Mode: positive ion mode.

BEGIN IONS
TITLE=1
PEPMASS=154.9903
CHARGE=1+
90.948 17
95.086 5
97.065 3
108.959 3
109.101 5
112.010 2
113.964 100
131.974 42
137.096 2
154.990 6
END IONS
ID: Reads as iron adduct ion (FeC4H7N2O+). Observed at 259 s.

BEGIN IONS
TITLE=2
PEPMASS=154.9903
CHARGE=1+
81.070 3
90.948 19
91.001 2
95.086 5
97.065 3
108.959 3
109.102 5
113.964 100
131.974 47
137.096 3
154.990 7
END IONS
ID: Reads as iron adduct ion (FeC4H7N2O+). Observed at 283 s.

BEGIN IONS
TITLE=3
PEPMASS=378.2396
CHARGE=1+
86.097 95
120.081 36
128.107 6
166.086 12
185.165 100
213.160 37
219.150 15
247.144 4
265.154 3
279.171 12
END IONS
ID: [M+H]+ of C20H31N3O4; a weak lead is Ile-Val-Phe, CCC(C)C(N)C(=O)NC(C(=O)NC(Cc1ccccc1)C(=O)O)C(C)C or something close to it. Likely class: Polypeptides. Observed at 168 s.
Ranked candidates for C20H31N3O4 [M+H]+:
  13% Ile-Val-Phe, CCC(C)C(N)C(=O)NC(C(=O)NC(Cc1ccccc1)C(=O)O)C(C)C
  10% Leu-Val-Phe, CC(C)CC(N)C(=O)NC(C(=O)NC(Cc1ccccc1)C(=O)O)C(C)C
  7% Val-Leu-Phe, CC(C)CC(NC(=O)C(N)C(C)C)C(=O)NC(Cc1ccccc1)C(=O)O
  6% Val-Ile-Phe, CCC(C)C(NC(=O)C(N)C(C)C)C(=O)NC(Cc1ccccc1)C(=O)O
  64% something else
Fragment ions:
  279.171: C15H23N2O3+ (loss of C5H9NO)
  247.144: C14H19N2O2+
  219.150: C13H19N2O+
  213.160: C11H21N2O2+
  185.165: C10H21N2O+
  166.086: C9H12NO2+
  128.107: C7H14NO+
  120.081: C8H10N+
  86.097: C5H12N+

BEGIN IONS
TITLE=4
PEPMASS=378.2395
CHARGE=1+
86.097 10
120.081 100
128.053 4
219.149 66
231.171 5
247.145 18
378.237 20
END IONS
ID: [M+H]+ of C20H31N3O4; a weak lead is Val-Leu-Phe, CC(C)CC(NC(=O)C(N)C(C)C)C(=O)NC(Cc1ccccc1)C(=O)O or something close to it. Likely class: Polypeptides. Observed at 172 s.
Fragment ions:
  378.237: C20H32N3O4+ (precursor)
  247.145: C14H19N2O2+
  231.171: C11H23N2O3+
  219.149: C13H19N2O+
  120.081: C8H10N+
  86.097: C5H12N+

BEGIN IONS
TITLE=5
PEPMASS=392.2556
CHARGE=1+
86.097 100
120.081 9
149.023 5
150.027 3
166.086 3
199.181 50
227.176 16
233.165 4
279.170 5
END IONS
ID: [M+H]+ of C21H33N3O4; a weak lead is Leu-Leu-Phe, CC(C)CC(N)C(=O)NC(CC(C)C)C(=O)NC(Cc1ccccc1)C(=O)O or something close to it. Likely class: Polypeptides. Observed at 172 s.
Ranked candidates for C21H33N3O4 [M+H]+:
  21% Leu-Leu-Phe, CC(C)CC(N)C(=O)NC(CC(C)C)C(=O)NC(Cc1ccccc1)C(=O)O
  5% Ile-Leu-Phe, CCC(C)C(N)C(=O)NC(CC(C)C)C(=O)NC(Cc1ccccc1)C(=O)O
  5% Leu-Ile-Phe, CCC(C)C(NC(=O)C(N)CC(C)C)C(=O)NC(Cc1ccccc1)C(=O)O
  4% Ile-Ile-Phe, CCC(C)C(N)C(=O)NC(C(=O)NC(Cc1ccccc1)C(=O)O)C(C)CC
  65% something else
Fragment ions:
  279.170: C15H23N2O3+
  233.165: C14H21N2O+
  227.176: C12H23N2O2+
  199.181: C11H23N2O+
  149.023: C8H5O3+
  120.081: C8H10N+
  86.097: C5H12N+

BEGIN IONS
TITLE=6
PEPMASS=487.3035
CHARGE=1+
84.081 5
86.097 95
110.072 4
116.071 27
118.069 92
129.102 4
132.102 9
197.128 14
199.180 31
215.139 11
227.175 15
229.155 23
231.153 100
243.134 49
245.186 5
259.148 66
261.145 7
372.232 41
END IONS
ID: By mass alone: 116.071 C5H10NO2+, 86.097 C5H12N+. No confident formula. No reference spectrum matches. Observed at 175 s.

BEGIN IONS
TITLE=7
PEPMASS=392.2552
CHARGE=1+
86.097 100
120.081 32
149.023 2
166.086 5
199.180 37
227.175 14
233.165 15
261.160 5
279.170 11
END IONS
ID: [M+H]+ of C21H33N3O4; a weak lead is Leu-Ile-Phe, CCC(C)C(NC(=O)C(N)CC(C)C)C(=O)NC(Cc1ccccc1)C(=O)O or something close to it. Likely class: Polypeptides. Observed at 178 s.
Ranked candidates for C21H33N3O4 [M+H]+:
  14% Leu-Leu-Phe, CC(C)CC(N)C(=O)NC(CC(C)C)C(=O)NC(Cc1ccccc1)C(=O)O
  5% Ile-Leu-Phe, CCC(C)C(N)C(=O)NC(CC(C)C)C(=O)NC(Cc1ccccc1)C(=O)O
  4% Ile-Ile-Phe, CCC(C)C(N)C(=O)NC(C(=O)NC(Cc1ccccc1)C(=O)O)C(C)CC
  3% Leu-Ile-Phe, CCC(C)C(NC(=O)C(N)CC(C)C)C(=O)NC(Cc1ccccc1)C(=O)O
  74% something else
Fragment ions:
  279.170: C15H23N2O3+
  261.160: C15H21N2O2+
  233.165: C14H21N2O+
  227.175: C12H23N2O2+
  199.180: C11H23N2O+
  166.086: C9H12NO2+
  120.081: C8H10N+
  86.097: C5H12N+

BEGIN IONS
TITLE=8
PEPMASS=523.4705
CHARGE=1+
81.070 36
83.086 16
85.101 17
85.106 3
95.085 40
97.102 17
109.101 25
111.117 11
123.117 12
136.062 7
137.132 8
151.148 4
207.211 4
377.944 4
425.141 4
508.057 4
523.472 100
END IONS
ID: Ion formula probably C33H63O4+. Observed at 295 s.
Fragment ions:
  523.472: C33H63O4+ (precursor)
  207.211: C15H27+
  151.148: C11H19+
  137.132: C10H17+
  123.117: C9H15+
  111.117: C8H15+
  109.101: C8H13+
  97.102: C7H13+
  95.085: C7H11+
  85.101: C6H13+
  83.086: C6H11+
  81.070: C6H9+

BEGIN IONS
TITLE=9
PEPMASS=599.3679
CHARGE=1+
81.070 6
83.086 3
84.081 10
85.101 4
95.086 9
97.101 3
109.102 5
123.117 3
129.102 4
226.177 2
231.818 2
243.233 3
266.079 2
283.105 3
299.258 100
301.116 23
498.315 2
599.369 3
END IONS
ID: By mass alone: 95.086 C7H11+, 84.081 C5H10N+, 81.070 C6H9+. No confident formula. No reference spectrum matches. Observed at 278 s.

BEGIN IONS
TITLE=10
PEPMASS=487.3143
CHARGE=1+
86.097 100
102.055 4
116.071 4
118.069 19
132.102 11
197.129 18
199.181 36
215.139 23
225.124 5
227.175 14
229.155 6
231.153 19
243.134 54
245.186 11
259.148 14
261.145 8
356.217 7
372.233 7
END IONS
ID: C23H43N4O7+; most likely C23H42N4O7 as [M+H]+. No structure assigned. Observed at 172 s.
Fragment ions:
  356.217: C17H30N3O5+
  261.145: C11H21N2O5+
  259.148: C20H19+
  245.186: C12H25N2O3+
  243.134: C11H19N2O4+
  229.155: C11H21N2O3+
  227.175: C12H23N2O2+
  225.124: C11H17N2O3+
  215.139: C10H19N2O3+
  199.181: C11H23N2O+
  197.129: C10H17N2O2+
  132.102: C6H14NO2+
  116.071: C5H10NO2+
  102.055: C4H8NO2+
  86.097: C5H12N+

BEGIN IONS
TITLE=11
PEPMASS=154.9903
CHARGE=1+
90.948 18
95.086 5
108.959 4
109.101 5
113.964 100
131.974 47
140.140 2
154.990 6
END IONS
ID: Reads as iron adduct ion (FeC4H7N2O+). Observed at 272 s.

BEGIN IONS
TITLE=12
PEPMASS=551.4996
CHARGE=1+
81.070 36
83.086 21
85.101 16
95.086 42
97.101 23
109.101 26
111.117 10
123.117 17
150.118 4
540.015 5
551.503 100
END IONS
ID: Ion formula probably C35H67O4+. Likely class: Glycerolipids. Observed at 293 s.
Fragment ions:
  551.503: C35H67O4+ (precursor)
  123.117: C9H15+
  111.117: C8H15+
  109.101: C8H13+
  97.101: C7H13+
  95.086: C7H11+
  85.101: C6H13+
  83.086: C6H11+
  81.070: C6H9+

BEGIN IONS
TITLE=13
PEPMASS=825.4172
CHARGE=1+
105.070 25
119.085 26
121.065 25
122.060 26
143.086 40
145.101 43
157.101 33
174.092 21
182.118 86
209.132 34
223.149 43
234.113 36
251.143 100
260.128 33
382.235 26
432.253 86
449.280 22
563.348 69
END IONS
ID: By mass alone: 157.101 C12H13+, 145.101 C11H13+, 143.086 C11H11+, 121.065 C8H9O+, 119.085 C9H11+, 105.070 C8H9+. No confident formula. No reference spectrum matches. Observed at 265 s.

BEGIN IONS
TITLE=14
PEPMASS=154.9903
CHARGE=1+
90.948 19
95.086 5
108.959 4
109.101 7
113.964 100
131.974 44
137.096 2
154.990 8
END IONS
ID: Reads as iron adduct ion (FeC4H7N2O+). Observed at 217 s.

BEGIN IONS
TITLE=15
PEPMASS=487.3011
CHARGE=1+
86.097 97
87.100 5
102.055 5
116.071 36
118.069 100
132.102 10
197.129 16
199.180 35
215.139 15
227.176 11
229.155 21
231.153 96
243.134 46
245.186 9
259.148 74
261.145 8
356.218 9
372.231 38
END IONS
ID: By mass alone: 116.071 C5H10NO2+, 86.097 C5H12N+. No confident formula. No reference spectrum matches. Observed at 174 s.

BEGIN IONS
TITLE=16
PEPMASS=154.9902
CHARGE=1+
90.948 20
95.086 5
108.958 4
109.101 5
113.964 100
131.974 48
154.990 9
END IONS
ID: Reads as iron adduct ion (FeC4H7N2O+). Observed at 252 s.

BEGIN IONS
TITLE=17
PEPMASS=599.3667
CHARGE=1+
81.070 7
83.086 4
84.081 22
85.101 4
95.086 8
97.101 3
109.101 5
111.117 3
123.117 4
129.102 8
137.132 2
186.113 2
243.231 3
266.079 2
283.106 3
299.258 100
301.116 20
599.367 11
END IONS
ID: By mass alone: 95.086 C7H11+, 84.081 C5H10N+, 81.070 C6H9+. Tentative formulas, best first: C29H51N4O9+, score 0.12. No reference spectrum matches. Observed at 294 s.

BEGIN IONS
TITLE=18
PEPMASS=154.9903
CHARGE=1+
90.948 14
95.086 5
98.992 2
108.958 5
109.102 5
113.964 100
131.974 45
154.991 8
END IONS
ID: Reads as iron adduct ion (FeC4H7N2O+). Observed at 277 s.

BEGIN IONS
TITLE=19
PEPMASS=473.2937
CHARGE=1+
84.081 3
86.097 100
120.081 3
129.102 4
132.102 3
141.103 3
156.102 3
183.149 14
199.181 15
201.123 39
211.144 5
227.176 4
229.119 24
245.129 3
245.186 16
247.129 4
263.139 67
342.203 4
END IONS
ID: C22H41N4O7+; most likely C22H40N4O7 as [M+H]+. No structure assigned. A better scan would help confirm this. Observed at 168 s.
Fragment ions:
  342.203: C16H28N3O5+
  247.129: C10H19N2O5+
  245.186: C12H25N2O3+
  229.119: C10H17N2O4+
  211.144: C11H19N2O2+
  201.123: C9H17N2O3+
  199.181: C11H23N2O+
  183.149: C10H19N2O+
  129.102: C6H13N2O+
  86.097: C5H12N+

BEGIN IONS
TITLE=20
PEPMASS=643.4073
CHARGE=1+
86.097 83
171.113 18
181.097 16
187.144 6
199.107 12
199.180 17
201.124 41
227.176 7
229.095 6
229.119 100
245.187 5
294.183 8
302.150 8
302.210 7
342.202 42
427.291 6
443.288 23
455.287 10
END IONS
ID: C30H55N6O9+; most likely C30H54N6O9 as [M+H]+. No structure assigned. Observed at 182 s.
Fragment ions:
  455.287: C22H39N4O6+
  443.288: C21H39N4O6+
  342.202: C16H28N3O5+
  302.150: C16H20N3O3+
  245.187: C12H25N2O3+
  227.176: C12H23N2O2+
  201.124: C9H17N2O3+
  199.180: C11H23N2O+
  199.107: C9H15N2O3+
  187.144: C9H19N2O2+
  181.097: C9H13N2O2+
  171.113: C8H15N2O2+
  86.097: C5H12N+

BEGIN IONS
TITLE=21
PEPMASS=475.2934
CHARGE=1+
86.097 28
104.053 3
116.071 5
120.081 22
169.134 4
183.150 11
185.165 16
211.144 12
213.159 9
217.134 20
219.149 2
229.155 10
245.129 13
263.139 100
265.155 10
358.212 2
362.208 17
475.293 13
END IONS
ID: Ion formula probably C25H39N4O5+. Observed at 177 s.
Fragment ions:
  475.293: C25H39N4O5+ (precursor)
  362.208: C19H28N3O4+
  265.155: C14H21N2O3+
  263.139: C14H19N2O3+
  245.129: C14H17N2O2+
  229.155: C11H21N2O3+
  217.134: C13H17N2O+
  213.159: C11H21N2O2+
  211.144: C11H19N2O2+
  185.165: C10H21N2O+
  183.150: C10H19N2O+
  120.081: C8H10N+
  116.071: C5H10NO2+
  86.097: C5H12N+

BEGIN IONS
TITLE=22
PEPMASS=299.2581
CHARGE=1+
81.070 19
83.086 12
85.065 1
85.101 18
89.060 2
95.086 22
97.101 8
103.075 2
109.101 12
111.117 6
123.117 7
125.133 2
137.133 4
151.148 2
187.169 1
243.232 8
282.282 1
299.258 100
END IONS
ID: A weak lead: MG 15:0, C18H36O4, [M+H-H2O]+. Observed at 285 s.
Fragment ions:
  299.258: C18H35O3+ (precursor)
  243.232: C15H31O2+ (loss of C3H4O)
  187.169: C11H23O2+
  151.148: C11H19+
  137.133: C10H17+
  125.133: C9H17+
  123.117: C9H15+
  111.117: C8H15+
  109.101: C8H13+
  103.075: C5H11O2+
  97.101: C7H13+
  95.086: C7H11+
  85.101: C6H13+
  85.065: C5H9O+
  83.086: C6H11+
  81.070: C6H9+

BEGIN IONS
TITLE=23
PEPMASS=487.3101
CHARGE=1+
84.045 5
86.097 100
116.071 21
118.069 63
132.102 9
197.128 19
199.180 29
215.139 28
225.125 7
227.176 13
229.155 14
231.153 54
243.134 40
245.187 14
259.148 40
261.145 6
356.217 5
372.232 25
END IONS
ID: C23H43N4O7+; most likely C23H42N4O7 as [M+H]+. No structure assigned. A better scan would help confirm this. Observed at 173 s.
Fragment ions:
  356.217: C17H30N3O5+
  261.145: C11H21N2O5+
  259.148: C20H19+
  245.187: C12H25N2O3+
  243.134: C11H19N2O4+
  229.155: C11H21N2O3+
  227.176: C12H23N2O2+
  225.125: C11H17N2O3+
  215.139: C10H19N2O3+
  199.180: C11H23N2O+
  197.128: C10H17N2O2+
  132.102: C6H14NO2+
  116.071: C5H10NO2+
  86.097: C5H12N+
  84.045: C4H6NO+

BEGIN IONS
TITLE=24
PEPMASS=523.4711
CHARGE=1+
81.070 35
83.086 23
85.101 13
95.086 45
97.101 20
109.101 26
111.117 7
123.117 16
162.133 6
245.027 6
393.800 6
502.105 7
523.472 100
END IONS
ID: Ion formula probably C33H63O4+. Observed at 289 s.
Fragment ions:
  523.472: C33H63O4+ (precursor)
  123.117: C9H15+
  111.117: C8H15+
  109.101: C8H13+
  97.101: C7H13+
  95.086: C7H11+
  85.101: C6H13+
  83.086: C6H11+
  81.070: C6H9+

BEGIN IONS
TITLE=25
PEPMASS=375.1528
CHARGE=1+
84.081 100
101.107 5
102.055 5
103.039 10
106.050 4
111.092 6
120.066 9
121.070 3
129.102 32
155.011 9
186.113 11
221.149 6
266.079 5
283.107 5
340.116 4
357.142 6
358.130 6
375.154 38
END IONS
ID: By mass alone: 120.066 C4H10NO3+, 111.092 C6H11N2+, 103.039 C4H7O3+, 84.081 C5H10N+. Tentative formulas, best first: C17H24N2NaO6+, score 0.35. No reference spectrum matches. Observed at 282 s.

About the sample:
Organism: Bacillus subtilis
Acquired on: Q Exactive
Preparation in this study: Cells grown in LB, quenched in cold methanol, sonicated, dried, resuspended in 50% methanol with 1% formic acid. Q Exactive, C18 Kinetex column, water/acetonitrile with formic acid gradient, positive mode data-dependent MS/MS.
Title: Bacillus-Fungus interaction IV
MassIVE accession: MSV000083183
